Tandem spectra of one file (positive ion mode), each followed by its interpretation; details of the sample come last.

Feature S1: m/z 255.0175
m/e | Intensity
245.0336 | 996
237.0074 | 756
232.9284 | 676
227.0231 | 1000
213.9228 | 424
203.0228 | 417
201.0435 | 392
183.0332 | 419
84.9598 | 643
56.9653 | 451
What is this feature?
Reads as calcium adduct ion (CaC6H14NO5Cl+). Retention time: 105 s.

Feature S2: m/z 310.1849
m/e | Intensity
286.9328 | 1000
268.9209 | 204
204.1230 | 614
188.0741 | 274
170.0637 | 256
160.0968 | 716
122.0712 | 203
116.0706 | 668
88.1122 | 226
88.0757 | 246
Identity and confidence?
Ion formula probably C13H28NO7+. A better scan would help confirm this. Retention time: 72 s.
Assigned peaks: 88.0757 C4H10NO+ | 88.1122 C5H14N+ | 116.0706 C5H10NO2+ | 160.0968 C7H14NO3+ | 204.1230 C9H18NO4+

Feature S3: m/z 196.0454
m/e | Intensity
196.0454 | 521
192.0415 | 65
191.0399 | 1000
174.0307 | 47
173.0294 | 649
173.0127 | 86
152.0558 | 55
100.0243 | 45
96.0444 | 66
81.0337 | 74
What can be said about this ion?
Ion formula probably C5H10NO7+. Possibly formed in the source. Much of the strong signal is not assigned to this ion. Retention time: 27 s.

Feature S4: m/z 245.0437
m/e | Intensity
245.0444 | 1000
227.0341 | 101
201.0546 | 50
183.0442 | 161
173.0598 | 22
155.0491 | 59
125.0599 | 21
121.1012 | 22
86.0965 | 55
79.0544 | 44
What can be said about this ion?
Mass differences fit H2O to 227.0341, CO2 to 201.0546. Small ions: 79.0544 C6H7+. Retention time: 195 s.

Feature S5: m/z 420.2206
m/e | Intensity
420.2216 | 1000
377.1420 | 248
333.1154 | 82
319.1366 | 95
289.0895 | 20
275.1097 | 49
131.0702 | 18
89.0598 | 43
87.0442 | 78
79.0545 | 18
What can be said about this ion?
Small ions: 89.0598 C4H9O2+, 87.0442 C4H7O2+, 79.0545 C6H7+. Retention time: 142 s.

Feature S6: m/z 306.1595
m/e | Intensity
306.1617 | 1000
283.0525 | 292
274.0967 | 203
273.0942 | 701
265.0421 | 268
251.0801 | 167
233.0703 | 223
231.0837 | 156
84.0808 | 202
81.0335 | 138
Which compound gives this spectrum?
Small ions: 84.0808 C5H10N+. Retention time: 62 s.

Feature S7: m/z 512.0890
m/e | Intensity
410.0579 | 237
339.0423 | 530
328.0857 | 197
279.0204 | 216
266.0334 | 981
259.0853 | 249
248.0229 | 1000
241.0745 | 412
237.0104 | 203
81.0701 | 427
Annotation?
Small ions: 81.0701 C6H9+. Retention time: 138 s.

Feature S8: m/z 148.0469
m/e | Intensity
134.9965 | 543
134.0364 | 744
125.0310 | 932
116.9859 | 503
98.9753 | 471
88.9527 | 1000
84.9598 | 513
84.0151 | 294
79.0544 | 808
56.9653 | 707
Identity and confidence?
No confident match or formula. Retention time: 141 s.

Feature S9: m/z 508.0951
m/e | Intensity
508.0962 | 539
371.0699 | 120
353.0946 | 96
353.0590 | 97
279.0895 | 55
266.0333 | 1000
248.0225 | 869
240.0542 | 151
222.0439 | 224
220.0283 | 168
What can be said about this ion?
Tentative formulas, best first: C19H26NO11S2+ (92% of fragment height). Retention time: 139 s.

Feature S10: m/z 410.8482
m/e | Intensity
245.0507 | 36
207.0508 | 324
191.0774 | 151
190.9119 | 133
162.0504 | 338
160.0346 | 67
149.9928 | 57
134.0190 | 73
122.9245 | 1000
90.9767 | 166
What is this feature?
Likely inorganic or metal-containing ion. Retention time: 19 s.

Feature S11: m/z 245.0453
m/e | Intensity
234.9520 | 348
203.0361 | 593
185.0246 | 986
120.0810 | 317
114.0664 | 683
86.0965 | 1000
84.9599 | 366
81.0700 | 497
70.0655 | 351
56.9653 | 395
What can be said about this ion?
Mass differences fit C2H2O to 203.0361, C2H4O2 to 185.0246. Small ions: 70.0655 C4H8N+. Retention time: 84 s.

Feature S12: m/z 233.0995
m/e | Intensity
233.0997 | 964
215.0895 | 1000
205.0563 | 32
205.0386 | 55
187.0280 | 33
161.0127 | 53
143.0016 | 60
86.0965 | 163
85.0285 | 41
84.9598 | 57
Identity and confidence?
Mass differences fit H2O to 215.0895. Small ions: 86.0965 C5H12N+. Retention time: 27 s.

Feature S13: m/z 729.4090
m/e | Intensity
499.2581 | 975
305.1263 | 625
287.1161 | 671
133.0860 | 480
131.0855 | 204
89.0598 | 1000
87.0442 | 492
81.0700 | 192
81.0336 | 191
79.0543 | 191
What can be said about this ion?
Small ions: 131.0855 C10H11+, 89.0598 C4H9O2+, 87.0442 C4H7O2+, 81.0700 C6H9+, 79.0543 C6H7+. Retention time: 265 s.

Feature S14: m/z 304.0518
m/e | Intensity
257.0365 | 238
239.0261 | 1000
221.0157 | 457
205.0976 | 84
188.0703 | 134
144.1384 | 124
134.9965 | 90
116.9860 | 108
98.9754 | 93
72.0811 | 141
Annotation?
Small ions: 72.0811 C4H10N+. Retention time: 155 s.

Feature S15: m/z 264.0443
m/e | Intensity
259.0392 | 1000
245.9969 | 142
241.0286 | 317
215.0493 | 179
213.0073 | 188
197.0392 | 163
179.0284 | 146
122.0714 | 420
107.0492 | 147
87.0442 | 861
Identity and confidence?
No annotation. Retention time: 104 s.

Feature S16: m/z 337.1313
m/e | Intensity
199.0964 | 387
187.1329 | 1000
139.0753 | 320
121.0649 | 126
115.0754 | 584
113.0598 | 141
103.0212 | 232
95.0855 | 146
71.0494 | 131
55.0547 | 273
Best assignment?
Tentative formulas, best first: C14H25O7S+ (93% of fragment height). Top candidate: [M+H]+ of C14H24O7S. Under C14H25O7S+: fragment formulas: 199.0964 C10H15O4+, 187.1329 C10H19O3+, 139.0753 C8H11O2+, 121.0649 C8H9O+, 115.0754 C6H11O2+, 113.0598 C6H9O2+, 103.0212 C4H7OS+, 95.0855 C7H11+, 71.0494 C4H7O+, 55.0547 C4H7+. Retention time: 208 s.

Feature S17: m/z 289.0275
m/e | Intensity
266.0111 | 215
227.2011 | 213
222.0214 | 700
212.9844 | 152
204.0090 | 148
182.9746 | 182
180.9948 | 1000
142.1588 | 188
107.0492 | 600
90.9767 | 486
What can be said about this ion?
No confident match or formula. Retention time: 105 s.

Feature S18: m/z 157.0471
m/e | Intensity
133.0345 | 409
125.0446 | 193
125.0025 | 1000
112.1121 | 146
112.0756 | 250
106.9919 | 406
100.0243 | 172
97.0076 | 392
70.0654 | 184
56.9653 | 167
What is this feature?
No confident match or formula. Retention time: 30 s.

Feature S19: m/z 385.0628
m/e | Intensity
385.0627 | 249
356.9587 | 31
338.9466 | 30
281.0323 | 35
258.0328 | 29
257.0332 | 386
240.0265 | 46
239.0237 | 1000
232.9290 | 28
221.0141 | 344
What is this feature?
Tentative formulas, best first: C14H17N4O5S2+ (85% of fragment height). Retention time: 69 s.

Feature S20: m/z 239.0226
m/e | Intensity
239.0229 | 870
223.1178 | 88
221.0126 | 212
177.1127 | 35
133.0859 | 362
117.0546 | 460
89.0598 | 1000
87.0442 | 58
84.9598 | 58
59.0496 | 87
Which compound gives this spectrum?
Mass differences fit H2O to 221.0126. Small ions: 117.0546 C5H9O3+, 89.0598 C4H9O2+, 87.0442 C4H7O2+, 59.0496 C3H7O+. Tentative formulas, best first: C7H13O5P2+ (68% of fragment height). Retention time: 69 s.

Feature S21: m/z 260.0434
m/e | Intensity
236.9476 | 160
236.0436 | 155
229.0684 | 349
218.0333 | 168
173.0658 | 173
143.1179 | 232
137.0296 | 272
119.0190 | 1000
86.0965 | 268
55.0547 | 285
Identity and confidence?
Mass differences fit C2H2O to 218.0333. Small ions: 55.0547 C4H7+. Retention time: 36 s.

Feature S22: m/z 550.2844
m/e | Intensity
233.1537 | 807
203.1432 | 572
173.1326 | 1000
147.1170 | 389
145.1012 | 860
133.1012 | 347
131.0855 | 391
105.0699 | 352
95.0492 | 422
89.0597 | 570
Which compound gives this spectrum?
Small ions: 173.1326 C13H17+, 147.1170 C11H15+, 145.1012 C11H13+, 131.0855 C10H11+, 105.0699 C8H9+, 89.0597 C4H9O2+. Tentative formulas, best first: C25H44NO12+ (100% of fragment height). Retention time: 305 s.

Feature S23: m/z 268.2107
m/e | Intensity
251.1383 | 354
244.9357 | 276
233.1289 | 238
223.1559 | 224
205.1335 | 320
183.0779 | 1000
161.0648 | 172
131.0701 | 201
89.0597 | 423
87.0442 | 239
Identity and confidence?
No annotation. Retention time: 131 s.

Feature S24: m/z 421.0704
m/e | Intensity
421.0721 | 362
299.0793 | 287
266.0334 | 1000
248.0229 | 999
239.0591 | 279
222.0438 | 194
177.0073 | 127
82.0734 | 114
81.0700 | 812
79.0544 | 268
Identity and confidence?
Small ions: 81.0700 C6H9+, 79.0544 C6H7+. Retention time: 138 s.

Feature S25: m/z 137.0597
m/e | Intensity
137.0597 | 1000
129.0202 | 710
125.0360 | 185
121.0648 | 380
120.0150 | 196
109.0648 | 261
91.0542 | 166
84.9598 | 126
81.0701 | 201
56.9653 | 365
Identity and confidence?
Composition C8H9O2+; not identified further. Retention time: 67 s.

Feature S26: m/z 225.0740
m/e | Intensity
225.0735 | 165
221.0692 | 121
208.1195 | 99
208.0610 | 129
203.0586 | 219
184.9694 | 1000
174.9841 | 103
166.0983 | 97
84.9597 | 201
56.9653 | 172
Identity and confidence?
No confident match or formula. Retention time: 109 s.

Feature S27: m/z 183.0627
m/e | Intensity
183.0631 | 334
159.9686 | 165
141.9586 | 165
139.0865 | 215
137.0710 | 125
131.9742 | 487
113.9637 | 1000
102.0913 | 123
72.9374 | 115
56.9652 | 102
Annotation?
Unassigned. Retention time: 36 s.

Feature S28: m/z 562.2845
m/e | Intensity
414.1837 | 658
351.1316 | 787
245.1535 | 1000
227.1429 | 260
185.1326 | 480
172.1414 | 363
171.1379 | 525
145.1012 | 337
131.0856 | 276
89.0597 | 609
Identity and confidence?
Ion C26H44NO12+, likely [M+NH4]+ of C26H40O12; structure open. A better scan would help confirm this. Retention time: 311 s.
Assigned peaks: 89.0597 C4H9O2+ | 131.0856 C10H11+ | 145.1012 C11H13+ | 171.1379 C10H19O2+ | 185.1326 C14H17+ | 227.1429 C16H19O+ | 245.1535 C16H21O2+

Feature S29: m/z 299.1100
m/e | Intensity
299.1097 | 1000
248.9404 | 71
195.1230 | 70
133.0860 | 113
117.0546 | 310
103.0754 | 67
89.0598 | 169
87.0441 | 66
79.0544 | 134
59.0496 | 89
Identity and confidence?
Small ions: 117.0546 C5H9O3+, 89.0598 C4H9O2+, 87.0441 C4H7O2+, 79.0544 C6H7+, 59.0496 C3H7O+. Retention time: 125 s.

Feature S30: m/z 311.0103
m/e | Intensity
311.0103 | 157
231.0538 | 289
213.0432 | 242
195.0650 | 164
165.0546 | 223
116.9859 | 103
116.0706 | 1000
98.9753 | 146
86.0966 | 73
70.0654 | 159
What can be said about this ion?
Mass differences fit SO3 to 231.0538. Small ions: 86.0966 C5H12N+, 70.0654 C4H8N+. Retention time: 37 s.

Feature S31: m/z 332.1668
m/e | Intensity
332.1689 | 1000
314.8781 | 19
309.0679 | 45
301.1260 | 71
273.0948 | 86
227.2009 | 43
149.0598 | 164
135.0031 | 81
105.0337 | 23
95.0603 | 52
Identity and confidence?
Mass differences fit CH5N to 301.1260, C3H9N to 273.0948. Small ions: 95.0603 C5H7N2+. Retention time: 111 s.

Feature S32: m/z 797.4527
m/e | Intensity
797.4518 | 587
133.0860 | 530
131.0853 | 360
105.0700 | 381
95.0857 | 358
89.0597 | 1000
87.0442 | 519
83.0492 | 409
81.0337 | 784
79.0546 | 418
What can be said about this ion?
Ion C36H70NaO17+, likely [M+Na]+ of C36H70O17; structure open. Another ion of the same compound would help confirm this. Retention time: 269 s.
Assigned peaks: 79.0546 C6H7+ | 81.0337 C5H5O+ | 83.0492 C5H7O+ | 87.0442 C4H7O2+ | 89.0597 C4H9O2+ | 95.0857 C7H11+ | 105.0700 C8H9+ | 131.0853 C10H11+ | 797.4518 C36H70NaO17+ (precursor)

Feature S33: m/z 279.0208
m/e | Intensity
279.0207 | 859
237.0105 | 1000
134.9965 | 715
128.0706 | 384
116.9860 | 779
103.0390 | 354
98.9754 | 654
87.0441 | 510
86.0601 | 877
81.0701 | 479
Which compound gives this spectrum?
Mass differences fit C2H2O to 237.0105. Retention time: 76 s.

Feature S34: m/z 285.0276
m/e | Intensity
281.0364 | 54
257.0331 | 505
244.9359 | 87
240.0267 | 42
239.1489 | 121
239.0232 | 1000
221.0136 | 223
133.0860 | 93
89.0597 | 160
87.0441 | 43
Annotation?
Mass differences fit CO to 257.0331, CH2O2 to 239.0232. Tentative formulas, best first: C8H11ClFN2O6+ (57% of fragment height); C10H15Cl2O5+ (56% of fragment height). Top candidate: [M+H]+ of C8H10ClFN2O6. Under C8H11ClFN2O6+: main product ions: 257.0331 C7H11ClFN2O5+, 239.0232 C7H9ClFN2O4+, 221.0136 C7H7ClFN2O3+, 89.0597 C4H9O2+, 87.0441 C4H7O2+. Retention time: 70 s.

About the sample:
Organism: Homo sapiens
Mass spectrometer: Q Exactive
Study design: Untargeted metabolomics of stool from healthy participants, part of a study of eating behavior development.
Clinical group: healthy
Extract: ethanol-water (9:1)
Material: stool
Method: C18 RP-UHPLC, Q Exactive, positive mode
Title: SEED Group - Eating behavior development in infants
